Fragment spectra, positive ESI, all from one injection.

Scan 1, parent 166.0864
Strong, over 30%: m/z 120.0810 [C8H10N+ (loss of CH2O2)]; 166.0865 [C9H12NO2+ (precursor)]
Medium, 5 to 30%: m/z 103.0520; 121.0837; 131.0488 [C9H7O+ (loss of H2O + NH3)]; 149.0592 [C9H9O2+ (loss of NH3)]
Assignment: Ion C9H12NO2+, likely [M+H]+ of C9H11NO2; structure open. This scan alone may not settle the call. Estimated probability 0.93. tR 0.8 min.

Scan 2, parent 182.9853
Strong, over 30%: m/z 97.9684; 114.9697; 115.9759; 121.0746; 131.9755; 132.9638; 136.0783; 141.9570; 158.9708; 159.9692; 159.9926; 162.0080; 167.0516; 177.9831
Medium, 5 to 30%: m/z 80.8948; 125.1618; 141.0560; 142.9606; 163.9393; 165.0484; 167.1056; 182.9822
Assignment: Likely inorganic or metal-containing ion. This scan alone may not settle the call. Estimated probability 0.78. tR 0.8 min.

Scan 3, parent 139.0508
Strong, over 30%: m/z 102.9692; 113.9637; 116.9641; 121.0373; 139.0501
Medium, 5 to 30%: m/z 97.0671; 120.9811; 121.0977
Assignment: Best ion formula, uncertain: C6H7N2O2+. This scan alone may not settle the call. Some main peaks are unassigned, so the spectrum may be mixed. tR 0.8 min.

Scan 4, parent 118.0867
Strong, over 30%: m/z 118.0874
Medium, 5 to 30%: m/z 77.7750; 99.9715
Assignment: Ion formula C5H12NO2+; adduct and structure open. This scan alone may not settle the call. tR 0.9 min.

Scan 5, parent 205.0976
Strong, over 30%: m/z 188.0706 [C11H10NO2+ (loss of NH3)]
Medium, 5 to 30%: m/z 118.0667; 127.0751 [C7H11O2+ (loss of C4H2N2)]; 144.0795 [C10H10N+ (loss of CH3NO2)]; 146.0593 [C9H8NO+ (loss of C2H5NO)]; 159.0907 [C10H11N2+ tryptophan immonium]; 172.1021; 181.9538; 189.0749; 190.0774; 205.0991 [C11H13N2O2+ (precursor)]
Weak, up to 5%: m/z 119.0706; 128.9487; 142.0674
Assignment: Likely Tryptophan, NC(Cc1c[nH]c2ccccc12)C(=O)O (C11H12N2O2, [M+H]+). Likely class: Indoles and derivatives. This scan alone may not settle the call. Estimated probability 0.87. tR 1.0 min.
Chance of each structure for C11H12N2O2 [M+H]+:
  87% Tryptophan, NC(Cc1c[nH]c2ccccc12)C(=O)O
  13% not listed

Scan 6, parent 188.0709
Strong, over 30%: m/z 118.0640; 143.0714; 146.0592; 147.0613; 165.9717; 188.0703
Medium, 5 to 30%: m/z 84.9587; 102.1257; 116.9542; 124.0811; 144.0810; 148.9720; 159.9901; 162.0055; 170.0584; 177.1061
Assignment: Ion formula C11H10NO2+; adduct and structure open. tR 1.1 min.

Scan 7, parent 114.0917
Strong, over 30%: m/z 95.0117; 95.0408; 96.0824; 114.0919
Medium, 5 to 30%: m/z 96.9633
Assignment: Best ion formula, uncertain: C6H12NO+. tR 1.1 min.

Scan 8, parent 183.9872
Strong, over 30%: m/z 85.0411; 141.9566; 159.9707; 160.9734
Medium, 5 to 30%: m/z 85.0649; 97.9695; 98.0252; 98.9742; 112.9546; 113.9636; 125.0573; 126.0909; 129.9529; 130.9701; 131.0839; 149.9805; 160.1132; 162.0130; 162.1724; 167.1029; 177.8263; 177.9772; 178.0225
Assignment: Likely inorganic or metal-containing ion. This scan alone may not settle the call. Estimated probability 0.78. tR 1.1 min.

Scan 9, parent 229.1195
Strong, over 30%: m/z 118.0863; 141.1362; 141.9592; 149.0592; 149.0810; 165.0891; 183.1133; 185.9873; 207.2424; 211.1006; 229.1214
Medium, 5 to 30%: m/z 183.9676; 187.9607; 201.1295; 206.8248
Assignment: Mass differences fit CH2O2 to 183.1133. Fragments with one fitting formula: 118.0863 C5H12NO2+. tR 1.2 min.

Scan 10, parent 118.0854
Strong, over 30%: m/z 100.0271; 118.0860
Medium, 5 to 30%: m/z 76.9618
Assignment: Best ion formula, uncertain: C5H12NO2+. This scan alone may not settle the call. tR 1.2 min.

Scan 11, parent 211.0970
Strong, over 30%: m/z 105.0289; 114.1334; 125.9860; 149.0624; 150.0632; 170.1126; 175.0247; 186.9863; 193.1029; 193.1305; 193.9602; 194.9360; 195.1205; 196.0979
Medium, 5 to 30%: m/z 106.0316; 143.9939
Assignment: Ion formula C11H15O4+; adduct and structure open. This scan alone may not settle the call. Some main peaks are unassigned, so the spectrum may be mixed. tR 1.2 min.

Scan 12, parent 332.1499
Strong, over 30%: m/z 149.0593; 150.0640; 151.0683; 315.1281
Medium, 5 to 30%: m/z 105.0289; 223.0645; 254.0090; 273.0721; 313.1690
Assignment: Best ion formula, uncertain: C18H22NO5+. This scan alone may not settle the call. tR 1.3 min.

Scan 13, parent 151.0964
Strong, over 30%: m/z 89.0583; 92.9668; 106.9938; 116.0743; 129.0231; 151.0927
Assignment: Best ion formula, uncertain: C6H15O4+. tR 1.3 min.

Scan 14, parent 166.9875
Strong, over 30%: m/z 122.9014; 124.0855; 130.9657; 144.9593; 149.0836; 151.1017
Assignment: Likely inorganic or metal-containing ion. This scan alone may not settle the call. Estimated probability 0.64. tR 1.4 min.

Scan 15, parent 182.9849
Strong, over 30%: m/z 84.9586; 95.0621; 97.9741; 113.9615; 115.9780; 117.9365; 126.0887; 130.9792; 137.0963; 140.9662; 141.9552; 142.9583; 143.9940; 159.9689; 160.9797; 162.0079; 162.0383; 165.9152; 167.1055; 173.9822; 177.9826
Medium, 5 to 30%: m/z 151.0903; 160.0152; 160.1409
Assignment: Likely inorganic or metal-containing ion. This scan alone may not settle the call. Estimated probability 0.78. tR 1.4 min.

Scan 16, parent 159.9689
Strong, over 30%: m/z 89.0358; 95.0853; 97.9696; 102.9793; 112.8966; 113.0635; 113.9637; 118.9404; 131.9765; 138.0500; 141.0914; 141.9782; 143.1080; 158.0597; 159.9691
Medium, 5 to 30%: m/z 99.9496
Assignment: Best ion formula, uncertain: C4H2NO4S+. This scan alone may not settle the call. Some main peaks are unassigned, so the spectrum may be mixed. tR 1.4 min.

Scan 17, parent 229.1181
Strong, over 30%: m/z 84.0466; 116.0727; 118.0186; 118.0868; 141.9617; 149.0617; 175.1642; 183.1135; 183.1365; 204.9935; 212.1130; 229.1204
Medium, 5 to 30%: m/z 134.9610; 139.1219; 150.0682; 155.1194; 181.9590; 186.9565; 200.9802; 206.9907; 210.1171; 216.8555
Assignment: Mass differences fit CH2O2 to 183.1135. Fragments with one fitting formula: 118.0868 C5H12NO2+. tR 1.6 min.

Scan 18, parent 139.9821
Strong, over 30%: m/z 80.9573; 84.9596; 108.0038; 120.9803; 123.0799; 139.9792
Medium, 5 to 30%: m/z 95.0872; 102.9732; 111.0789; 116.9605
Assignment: Likely inorganic or metal-containing ion. This scan alone may not settle the call. Estimated probability 0.73. tR 1.6 min.

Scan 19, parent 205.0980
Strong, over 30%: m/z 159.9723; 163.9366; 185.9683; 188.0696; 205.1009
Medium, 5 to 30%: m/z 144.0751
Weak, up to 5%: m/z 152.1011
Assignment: Ion formula C11H13N2O2+; adduct and structure open. This scan alone may not settle the call. tR 1.7 min.

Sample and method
Species: Homo sapiens
Mass spectrometer: maXis
Material: skin swab, Foot
Clinical group: healthy
Treatment: common beauty products applied
Method: C18 positive ESI, maXis Q-TOF
Time: week 6.5
Project: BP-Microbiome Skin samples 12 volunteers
